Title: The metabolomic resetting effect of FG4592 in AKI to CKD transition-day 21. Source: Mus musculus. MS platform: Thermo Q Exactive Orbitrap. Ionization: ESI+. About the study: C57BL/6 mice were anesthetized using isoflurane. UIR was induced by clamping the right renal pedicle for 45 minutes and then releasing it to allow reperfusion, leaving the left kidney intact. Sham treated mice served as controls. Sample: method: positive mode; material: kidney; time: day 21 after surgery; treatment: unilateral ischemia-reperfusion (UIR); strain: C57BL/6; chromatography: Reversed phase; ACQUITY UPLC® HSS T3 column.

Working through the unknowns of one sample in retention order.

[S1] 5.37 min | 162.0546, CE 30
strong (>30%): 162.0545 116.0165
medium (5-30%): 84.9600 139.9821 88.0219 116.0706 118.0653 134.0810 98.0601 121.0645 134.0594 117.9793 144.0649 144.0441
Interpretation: Best ion formula, uncertain: C9H8NO2+. The spectrum may be mixed.

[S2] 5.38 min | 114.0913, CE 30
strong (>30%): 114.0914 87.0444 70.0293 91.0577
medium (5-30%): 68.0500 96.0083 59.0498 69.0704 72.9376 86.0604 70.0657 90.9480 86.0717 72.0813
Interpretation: Likely formula C6H11NO ([M+H]+, ion C6H12NO+). The spectrum may be mixed.

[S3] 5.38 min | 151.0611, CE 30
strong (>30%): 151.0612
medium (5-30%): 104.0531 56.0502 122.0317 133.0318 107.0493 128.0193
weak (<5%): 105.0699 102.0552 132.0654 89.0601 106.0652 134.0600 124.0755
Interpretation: Best ion formula, uncertain: C5H12NO2S+. The selected precursor is its M+1 isotope peak. The spectrum may be mixed.
